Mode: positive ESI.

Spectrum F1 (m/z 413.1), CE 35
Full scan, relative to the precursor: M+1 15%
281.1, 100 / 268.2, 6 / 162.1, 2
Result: Ion formula probably C15H21N6O8+. This scan alone may not settle the call. Observed at 949 s.

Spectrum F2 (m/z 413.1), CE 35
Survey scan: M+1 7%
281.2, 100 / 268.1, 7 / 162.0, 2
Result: Ion formula probably C15H21N6O8+. This scan alone may not settle the call. Observed at 953 s.

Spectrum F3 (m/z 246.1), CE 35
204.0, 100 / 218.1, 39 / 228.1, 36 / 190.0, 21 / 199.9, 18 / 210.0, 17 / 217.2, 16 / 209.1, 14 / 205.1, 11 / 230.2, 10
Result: Ion formula probably C13H16N3O2+. This scan alone may not settle the call. Observed at 982 s.

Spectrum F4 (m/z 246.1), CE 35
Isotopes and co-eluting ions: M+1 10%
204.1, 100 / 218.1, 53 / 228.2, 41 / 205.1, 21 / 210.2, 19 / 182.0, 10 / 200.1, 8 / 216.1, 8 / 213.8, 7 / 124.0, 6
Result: Ion formula probably C13H16N3O2+. This scan alone may not settle the call. Observed at 983 s.

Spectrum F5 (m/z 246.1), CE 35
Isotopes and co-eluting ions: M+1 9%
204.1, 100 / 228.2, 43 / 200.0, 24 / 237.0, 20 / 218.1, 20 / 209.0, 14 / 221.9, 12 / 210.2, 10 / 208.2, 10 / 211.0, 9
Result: Ion formula probably C13H16N3O2+. This scan alone may not settle the call. Observed at 985 s.

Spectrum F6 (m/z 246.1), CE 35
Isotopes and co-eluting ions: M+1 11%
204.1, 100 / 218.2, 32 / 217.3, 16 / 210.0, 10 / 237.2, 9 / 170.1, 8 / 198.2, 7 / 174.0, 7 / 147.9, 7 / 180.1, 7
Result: [M+H]+ of C13H15N3O2; best candidate, uncertain: 4-Acetamidoantipyrine, CC(=O)Nc1c(C)n(C)n(-c2ccccc2)c1=O. This scan alone may not settle the call. (p = 0.58). Observed at 987 s.
Possible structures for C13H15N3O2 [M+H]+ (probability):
4-Acetamidoantipyrine, CC(=O)Nc1c(C)n(C)n(-c2ccccc2)c1=O: 0.58
CC(=O)Nc1ccc(C2=NNC(=O)CC2C)cc1: 0.09
something else: 0.33

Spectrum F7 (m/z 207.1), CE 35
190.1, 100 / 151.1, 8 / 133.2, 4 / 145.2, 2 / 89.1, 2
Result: Ion formula probably C12H19N2O+. This scan alone may not settle the call. Observed at 1015 s.

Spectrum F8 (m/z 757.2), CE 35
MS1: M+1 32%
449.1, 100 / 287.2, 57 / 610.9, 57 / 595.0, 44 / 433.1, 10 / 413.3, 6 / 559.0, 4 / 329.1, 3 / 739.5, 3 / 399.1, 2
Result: Composition C33H41O20+; not identified further. This scan alone may not settle the call. (p = 0.90). Observed at 1035 s.

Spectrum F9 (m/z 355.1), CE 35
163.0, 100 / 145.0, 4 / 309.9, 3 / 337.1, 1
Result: Composition C16H19O9+; not identified further. This scan alone may not settle the call. Observed at 1055 s.

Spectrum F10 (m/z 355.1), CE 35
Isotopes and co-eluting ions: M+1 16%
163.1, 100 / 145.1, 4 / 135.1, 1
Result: Composition C16H19O9+; not identified further. This scan alone may not settle the call. Observed at 1057 s.

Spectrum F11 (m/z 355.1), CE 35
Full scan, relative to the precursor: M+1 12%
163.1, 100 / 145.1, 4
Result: [M+H]+ of C16H18O9; probably Chlorogenic Acid, O=C(C=Cc1ccc(O)c(O)c1)OC1CC(O)(C(=O)O)CC(O)C1O or a near isomer. This scan alone may not settle the call. (p = 0.81). Observed at 1058 s.
Possible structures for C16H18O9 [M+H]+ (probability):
Chlorogenic Acid, O=C(C=Cc1ccc(O)c(O)c1)OC1CC(O)(C(=O)O)CC(O)C1O: 0.43
Cryptochlorogenic acid, O=C(C=Cc1ccc(O)c(O)c1)OC1C(O)CC(O)(C(=O)O)CC1O: 0.10
1-Caffeoylquinic acid, O=C(C=Cc1ccc(O)c(O)c1)OC1(C(=O)O)CC(O)C(O)C(O)C1: 0.08
O=C(C=Cc1ccc(O)c(O)c1)OC1CC(O)C(C(=O)O)C(O)C1O: 0.03
O=C(C=Cc1ccc(O)c(O)c1)OC(=O)C1(O)CC(O)C(O)C(O)C1: 0.03
something else: 0.33

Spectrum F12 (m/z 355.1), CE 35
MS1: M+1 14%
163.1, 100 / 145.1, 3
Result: Composition C16H19O9+; not identified further. This scan alone may not settle the call. Observed at 1060 s.

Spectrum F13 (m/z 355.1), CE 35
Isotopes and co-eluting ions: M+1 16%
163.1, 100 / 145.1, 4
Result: [M+H]+ of C16H18O9; probably Chlorogenic Acid, O=C(C=Cc1ccc(O)c(O)c1)OC1CC(O)(C(=O)O)CC(O)C1O or a near isomer. This scan alone may not settle the call. (p = 0.81). Observed at 1062 s.
Possible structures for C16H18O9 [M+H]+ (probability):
Chlorogenic Acid, O=C(C=Cc1ccc(O)c(O)c1)OC1CC(O)(C(=O)O)CC(O)C1O: 0.43
Cryptochlorogenic acid, O=C(C=Cc1ccc(O)c(O)c1)OC1C(O)CC(O)(C(=O)O)CC1O: 0.10
1-Caffeoylquinic acid, O=C(C=Cc1ccc(O)c(O)c1)OC1(C(=O)O)CC(O)C(O)C(O)C1: 0.08
O=C(C=Cc1ccc(O)c(O)c1)OC1CC(O)C(C(=O)O)C(O)C1O: 0.03
O=C(C=Cc1ccc(O)c(O)c1)OC(=O)C1(O)CC(O)C(O)C(O)C1: 0.03
something else: 0.33

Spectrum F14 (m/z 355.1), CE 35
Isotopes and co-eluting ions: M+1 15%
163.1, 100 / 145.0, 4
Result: [M+H]+ of C16H18O9; probably Chlorogenic Acid, O=C(C=Cc1ccc(O)c(O)c1)OC1CC(O)(C(=O)O)CC(O)C1O or a near isomer. This scan alone may not settle the call. (p = 0.81). Observed at 1064 s.
Possible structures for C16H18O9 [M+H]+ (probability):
Chlorogenic Acid, O=C(C=Cc1ccc(O)c(O)c1)OC1CC(O)(C(=O)O)CC(O)C1O: 0.43
Cryptochlorogenic acid, O=C(C=Cc1ccc(O)c(O)c1)OC1C(O)CC(O)(C(=O)O)CC1O: 0.10
1-Caffeoylquinic acid, O=C(C=Cc1ccc(O)c(O)c1)OC1(C(=O)O)CC(O)C(O)C(O)C1: 0.08
O=C(C=Cc1ccc(O)c(O)c1)OC1CC(O)C(C(=O)O)C(O)C1O: 0.03
O=C(C=Cc1ccc(O)c(O)c1)OC(=O)C1(O)CC(O)C(O)C(O)C1: 0.03
something else: 0.33

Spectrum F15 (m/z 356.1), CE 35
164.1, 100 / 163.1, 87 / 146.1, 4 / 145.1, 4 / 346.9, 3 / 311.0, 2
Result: [M+H]+ of C16H18O9; a weak lead is Chlorogenic Acid, O=C(C=Cc1ccc(O)c(O)c1)OC1CC(O)(C(=O)O)CC(O)C1O or something close to it. The selected precursor is its M+1 isotope peak. (p = 0.63). Observed at 1064 s.

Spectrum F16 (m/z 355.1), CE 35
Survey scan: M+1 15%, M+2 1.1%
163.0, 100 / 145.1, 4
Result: Composition C16H19O9+; not identified further. This scan alone may not settle the call. Observed at 1066 s.

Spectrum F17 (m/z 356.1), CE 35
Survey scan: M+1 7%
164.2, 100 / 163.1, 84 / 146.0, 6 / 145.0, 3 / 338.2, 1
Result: Ion formula probably C16H19O9+. The selected precursor is its M+1 isotope peak. Observed at 1066 s.

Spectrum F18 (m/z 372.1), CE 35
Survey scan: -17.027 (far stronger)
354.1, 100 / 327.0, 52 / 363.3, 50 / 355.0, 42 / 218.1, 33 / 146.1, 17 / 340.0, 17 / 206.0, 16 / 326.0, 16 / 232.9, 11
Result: Ion formula probably C16H22NO9+. Another ion of the same compound would help confirm this. Observed at 1067 s.

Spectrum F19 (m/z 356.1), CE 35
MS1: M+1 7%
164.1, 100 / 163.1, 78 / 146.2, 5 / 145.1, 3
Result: Composition C16H19O9+; not identified further. The selected precursor is its M+1 isotope peak. Observed at 1068 s.

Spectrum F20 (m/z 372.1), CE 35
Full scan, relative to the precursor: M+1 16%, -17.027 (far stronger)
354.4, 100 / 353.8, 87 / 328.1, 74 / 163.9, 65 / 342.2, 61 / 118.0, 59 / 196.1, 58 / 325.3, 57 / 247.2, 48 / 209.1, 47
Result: Composition C16H22NO9+; not identified further. Another ion of the same compound would help confirm this. Observed at 1068 s.

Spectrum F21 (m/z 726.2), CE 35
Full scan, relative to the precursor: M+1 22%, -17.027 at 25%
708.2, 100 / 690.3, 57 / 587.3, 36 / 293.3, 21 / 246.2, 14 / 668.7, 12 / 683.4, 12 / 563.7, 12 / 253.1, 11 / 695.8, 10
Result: Composition C32H40NO18+; not identified further. Another ion of the same compound would help confirm this. Observed at 1069 s.

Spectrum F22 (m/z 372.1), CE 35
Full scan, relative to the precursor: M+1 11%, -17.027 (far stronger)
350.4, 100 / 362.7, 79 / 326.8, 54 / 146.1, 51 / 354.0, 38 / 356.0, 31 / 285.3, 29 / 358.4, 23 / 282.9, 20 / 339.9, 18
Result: Composition C16H22NO9+; not identified further. Another ion of the same compound would help confirm this. Observed at 1070 s.

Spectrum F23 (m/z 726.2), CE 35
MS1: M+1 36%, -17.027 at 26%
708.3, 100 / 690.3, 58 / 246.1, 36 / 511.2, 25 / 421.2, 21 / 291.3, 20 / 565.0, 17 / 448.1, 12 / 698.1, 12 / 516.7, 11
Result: Ion formula probably C32H40NO18+. Another ion of the same compound would help confirm this. Observed at 1070 s.

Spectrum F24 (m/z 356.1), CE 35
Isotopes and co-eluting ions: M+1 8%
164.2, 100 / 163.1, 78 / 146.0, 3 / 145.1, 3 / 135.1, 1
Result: Composition C16H19O9+; not identified further. The selected precursor is its M+1 isotope peak. Observed at 1071 s.

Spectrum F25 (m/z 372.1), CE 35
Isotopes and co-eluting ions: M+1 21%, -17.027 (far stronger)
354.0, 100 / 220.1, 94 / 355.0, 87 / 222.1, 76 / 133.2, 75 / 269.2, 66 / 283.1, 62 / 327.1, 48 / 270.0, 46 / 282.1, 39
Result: Composition C16H22NO9+; not identified further. Another ion of the same compound would help confirm this. Observed at 1071 s.

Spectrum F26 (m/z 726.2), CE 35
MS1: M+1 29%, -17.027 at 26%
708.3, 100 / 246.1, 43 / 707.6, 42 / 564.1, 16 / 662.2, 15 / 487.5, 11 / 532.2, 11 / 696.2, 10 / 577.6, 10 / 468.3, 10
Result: Composition C32H40NO18+; not identified further. Another ion of the same compound would help confirm this. Observed at 1072 s.

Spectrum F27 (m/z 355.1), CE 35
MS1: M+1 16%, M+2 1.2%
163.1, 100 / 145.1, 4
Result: Composition C16H19O9+; not identified further. This scan alone may not settle the call. Observed at 1073 s.

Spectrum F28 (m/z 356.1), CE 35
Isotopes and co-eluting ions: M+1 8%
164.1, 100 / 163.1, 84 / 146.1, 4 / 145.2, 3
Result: Composition C16H19O9+; not identified further. The selected precursor is its M+1 isotope peak. Observed at 1073 s.

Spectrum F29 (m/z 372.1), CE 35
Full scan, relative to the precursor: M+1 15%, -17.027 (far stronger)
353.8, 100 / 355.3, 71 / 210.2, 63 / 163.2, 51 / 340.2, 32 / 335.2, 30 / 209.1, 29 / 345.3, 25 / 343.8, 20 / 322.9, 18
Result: Ion formula probably C16H22NO9+. Another ion of the same compound would help confirm this. Observed at 1073 s.

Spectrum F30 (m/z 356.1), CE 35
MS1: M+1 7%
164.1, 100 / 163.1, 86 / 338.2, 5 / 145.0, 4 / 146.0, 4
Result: Composition C16H19O9+; not identified further. The selected precursor is its M+1 isotope peak. Observed at 1075 s.

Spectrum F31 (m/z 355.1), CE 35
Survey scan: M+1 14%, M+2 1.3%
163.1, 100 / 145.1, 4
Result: Composition C16H19O9+; not identified further. This scan alone may not settle the call. Observed at 1076 s.

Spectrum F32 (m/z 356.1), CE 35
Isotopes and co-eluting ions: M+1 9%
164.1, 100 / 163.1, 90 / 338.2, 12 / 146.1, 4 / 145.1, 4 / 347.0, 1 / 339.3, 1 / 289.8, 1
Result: Ion formula probably C16H19O9+. The selected precursor is its M+1 isotope peak. Observed at 1077 s.

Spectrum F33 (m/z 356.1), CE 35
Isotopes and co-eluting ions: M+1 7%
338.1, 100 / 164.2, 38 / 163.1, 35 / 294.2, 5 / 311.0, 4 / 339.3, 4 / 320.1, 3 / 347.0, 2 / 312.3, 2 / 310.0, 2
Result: Ion formula probably C16H19O9+. The selected precursor is its M+1 isotope peak. Observed at 1079 s.

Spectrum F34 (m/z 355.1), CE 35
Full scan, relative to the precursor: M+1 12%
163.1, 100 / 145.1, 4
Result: [M+H]+ of C16H18O9; probably Chlorogenic Acid, O=C(C=Cc1ccc(O)c(O)c1)OC1CC(O)(C(=O)O)CC(O)C1O or a near isomer. This scan alone may not settle the call. (p = 0.81). Observed at 1080 s.
Possible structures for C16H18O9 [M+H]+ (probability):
Chlorogenic Acid, O=C(C=Cc1ccc(O)c(O)c1)OC1CC(O)(C(=O)O)CC(O)C1O: 0.43
Cryptochlorogenic acid, O=C(C=Cc1ccc(O)c(O)c1)OC1C(O)CC(O)(C(=O)O)CC1O: 0.10
1-Caffeoylquinic acid, O=C(C=Cc1ccc(O)c(O)c1)OC1(C(=O)O)CC(O)C(O)C(O)C1: 0.08
O=C(C=Cc1ccc(O)c(O)c1)OC1CC(O)C(C(=O)O)C(O)C1O: 0.03
O=C(C=Cc1ccc(O)c(O)c1)OC(=O)C1(O)CC(O)C(O)C(O)C1: 0.03
something else: 0.33

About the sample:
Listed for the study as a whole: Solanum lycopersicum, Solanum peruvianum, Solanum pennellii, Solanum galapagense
Instrument: LTQ-FT (Thermo Fisher Scientific)
Sample: tissue: fruit; organism: Solanum peruvianum; cultivar: LA0372
Project: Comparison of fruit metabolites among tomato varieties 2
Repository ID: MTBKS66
